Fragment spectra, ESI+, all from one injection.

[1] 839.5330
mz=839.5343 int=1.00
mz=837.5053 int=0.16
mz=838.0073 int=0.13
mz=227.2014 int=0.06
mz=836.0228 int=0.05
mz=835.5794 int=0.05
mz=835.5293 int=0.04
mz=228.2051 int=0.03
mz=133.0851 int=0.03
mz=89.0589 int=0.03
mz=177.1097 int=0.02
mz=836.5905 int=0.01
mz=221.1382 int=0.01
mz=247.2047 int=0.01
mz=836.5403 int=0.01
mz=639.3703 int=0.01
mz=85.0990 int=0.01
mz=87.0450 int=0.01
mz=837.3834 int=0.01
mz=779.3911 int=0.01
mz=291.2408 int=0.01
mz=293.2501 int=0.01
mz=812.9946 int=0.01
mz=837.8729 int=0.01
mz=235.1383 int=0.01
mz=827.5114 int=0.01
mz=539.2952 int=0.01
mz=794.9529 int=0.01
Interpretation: Best ion formula, uncertain: C40H80NaO16+. Elutes at 6.2 min.

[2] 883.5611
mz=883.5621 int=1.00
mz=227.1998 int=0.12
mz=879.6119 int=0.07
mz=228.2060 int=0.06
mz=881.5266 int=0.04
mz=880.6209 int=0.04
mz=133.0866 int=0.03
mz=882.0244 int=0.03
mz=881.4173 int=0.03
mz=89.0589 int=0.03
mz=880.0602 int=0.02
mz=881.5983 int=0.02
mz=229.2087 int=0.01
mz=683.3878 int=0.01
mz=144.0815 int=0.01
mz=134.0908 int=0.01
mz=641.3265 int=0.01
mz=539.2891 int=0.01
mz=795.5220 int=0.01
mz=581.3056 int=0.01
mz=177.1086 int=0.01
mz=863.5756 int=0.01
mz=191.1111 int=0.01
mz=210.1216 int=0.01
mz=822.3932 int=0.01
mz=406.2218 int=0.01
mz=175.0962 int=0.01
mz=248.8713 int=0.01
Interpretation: Tentatively CCCCCCCCCCCC(=O)OCCOCCOCCOCCOCCOCCOCCOCCOCCOCCOCCOCCOCCOCCOCCO or a related isomer (C42H84O17, [M+Na]+). Elutes at 6.2 min.

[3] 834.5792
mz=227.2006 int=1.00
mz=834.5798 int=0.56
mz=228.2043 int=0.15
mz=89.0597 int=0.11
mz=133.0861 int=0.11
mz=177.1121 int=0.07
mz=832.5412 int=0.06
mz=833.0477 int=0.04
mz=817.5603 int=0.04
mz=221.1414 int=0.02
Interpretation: Likely CCCCCCCCCCCC(=O)OCCOCCOCCOCCOCCOCCOCCOCCOCCOCCOCCOCCOCCOCCO or a close isomer (C40H80O16, [M+NH4]+). Class: Fatty Acyls. Confidence 0.76. Elutes at 6.2 min.
Assigned peaks: 89.0597 C4H9O2+; 133.0861 C6H13O3+; 177.1121 C8H17O4+; 227.2006 C14H27O2+; 834.5798 C40H84NO16+ precursor
Structure candidates for C40H80O16 [M+NH4]+, most likely first: CCCCCCCCCCCC(=O)OCCOCCOCCOCCOCCOCCOCCOCCOCCOCCOCCOCCOCCOCCO, p=76%; other, p=24%

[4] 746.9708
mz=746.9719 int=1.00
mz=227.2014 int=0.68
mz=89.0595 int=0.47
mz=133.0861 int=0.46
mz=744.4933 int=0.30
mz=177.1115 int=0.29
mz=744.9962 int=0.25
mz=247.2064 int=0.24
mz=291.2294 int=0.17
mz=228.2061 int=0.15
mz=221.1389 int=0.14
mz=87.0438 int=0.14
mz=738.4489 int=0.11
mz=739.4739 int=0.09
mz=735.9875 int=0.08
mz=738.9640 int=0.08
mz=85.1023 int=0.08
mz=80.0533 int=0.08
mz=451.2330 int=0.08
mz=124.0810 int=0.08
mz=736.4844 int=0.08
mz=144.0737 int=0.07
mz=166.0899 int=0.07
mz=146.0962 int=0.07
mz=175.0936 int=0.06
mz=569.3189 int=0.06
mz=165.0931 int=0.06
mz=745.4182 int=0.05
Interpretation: Low-mass fragments fit 146.0962 C10H12N+, 133.0861 C6H13O3+, 89.0595 C4H9O2+, 87.0438 C4H7O2+. Often a marker: 133.0861 (polyethylene glycol unit), 89.0595 (polyethylene glycol unit); isomers are possible. No formula scored well. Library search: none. Elutes at 6.2 min.

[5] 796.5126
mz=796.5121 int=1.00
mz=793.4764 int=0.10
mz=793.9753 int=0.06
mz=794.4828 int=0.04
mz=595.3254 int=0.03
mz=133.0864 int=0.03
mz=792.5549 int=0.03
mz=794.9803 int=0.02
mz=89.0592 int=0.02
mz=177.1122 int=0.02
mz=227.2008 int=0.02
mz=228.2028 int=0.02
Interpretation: Low-mass fragments fit 133.0864 C6H13O3+, 89.0592 C4H9O2+. Often a marker: 133.0864 (polyethylene glycol unit), 89.0592 (polyethylene glycol unit); isomers are possible. No formula scored well. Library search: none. Elutes at 6.3 min.

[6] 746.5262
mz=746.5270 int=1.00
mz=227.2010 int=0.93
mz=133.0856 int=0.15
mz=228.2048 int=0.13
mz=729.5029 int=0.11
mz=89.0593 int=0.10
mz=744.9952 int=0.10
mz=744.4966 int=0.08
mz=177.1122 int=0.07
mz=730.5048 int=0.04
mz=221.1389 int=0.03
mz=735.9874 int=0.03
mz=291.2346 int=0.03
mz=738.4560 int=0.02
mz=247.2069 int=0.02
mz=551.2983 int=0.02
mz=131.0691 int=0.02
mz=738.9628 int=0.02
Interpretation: Likely CCCCCCCCCCCC(=O)OCCOCCOCCOCCOCCOCCOCCOCCOCCOCCOCCOCCO or a close isomer (C36H72O14, [M+NH4]+). Class: Fatty Acyls. Confidence 0.71. Elutes at 6.3 min.
Assigned peaks: 89.0593 C4H9O2+; 133.0856 C6H13O3+; 177.1122 C8H17O4+; 227.2010 C14H27O2+; 746.5270 C36H76NO14+ precursor
Structure candidates for C36H72O14 [M+NH4]+, most likely first: CCCCCCCCCCCC(=O)OCCOCCOCCOCCOCCOCCOCCOCCOCCOCCOCCOCCO, p=71%; other, p=29%

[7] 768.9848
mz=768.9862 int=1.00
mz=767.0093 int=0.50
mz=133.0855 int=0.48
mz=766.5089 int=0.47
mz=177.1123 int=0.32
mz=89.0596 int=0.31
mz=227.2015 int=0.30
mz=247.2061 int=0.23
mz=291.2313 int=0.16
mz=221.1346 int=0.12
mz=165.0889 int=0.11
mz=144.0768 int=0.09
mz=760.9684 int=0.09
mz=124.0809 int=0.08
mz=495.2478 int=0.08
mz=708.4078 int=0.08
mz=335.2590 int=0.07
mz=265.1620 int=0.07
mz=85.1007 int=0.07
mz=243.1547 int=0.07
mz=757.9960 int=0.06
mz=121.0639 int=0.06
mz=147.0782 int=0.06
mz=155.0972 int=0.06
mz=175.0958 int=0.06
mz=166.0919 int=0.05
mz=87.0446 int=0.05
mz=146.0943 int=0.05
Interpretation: Low-mass fragments fit 89.0596 C4H9O2+, 87.0446 C4H7O2+, 85.1007 C6H13+. Often a marker: 89.0596 (polyethylene glycol unit); isomers are possible. No formula scored well. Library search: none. Elutes at 6.2 min.

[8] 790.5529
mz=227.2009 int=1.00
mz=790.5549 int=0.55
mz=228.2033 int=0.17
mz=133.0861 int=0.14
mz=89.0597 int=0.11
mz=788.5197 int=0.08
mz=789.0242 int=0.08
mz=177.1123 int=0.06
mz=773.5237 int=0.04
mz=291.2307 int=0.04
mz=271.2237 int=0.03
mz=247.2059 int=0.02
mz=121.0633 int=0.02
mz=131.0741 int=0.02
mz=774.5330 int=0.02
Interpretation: Likely CCCCCCCCCCCC(=O)OCCOCCOCCOCCOCCOCCOCCOCCOCCOCCOCCOCCOCCO or a close isomer (C38H76O15, [M+NH4]+). Class: Fatty Acyls. Confidence 0.73. Elutes at 6.2 min.
Assigned peaks: 89.0597 C4H9O2+; 133.0861 C6H13O3+; 177.1123 C8H17O4+; 227.2009 C14H27O2+; 773.5237 C38H77O15+ loss of NH3; 790.5549 C38H80NO15+ precursor
Structure candidates for C38H76O15 [M+NH4]+, most likely first: CCCCCCCCCCCC(=O)OCCOCCOCCOCCOCCOCCOCCOCCOCCOCCOCCOCCOCCO, p=73%; other, p=27%

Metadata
Species: Homo sapiens
Mass spectrometer: maXis
Study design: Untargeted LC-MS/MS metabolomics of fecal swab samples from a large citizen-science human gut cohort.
Clinical group: unhealthy (not otherwise specified)
Extract: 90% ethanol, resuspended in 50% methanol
Material: feces
Dataset: AmericanGut3K dataset
Repository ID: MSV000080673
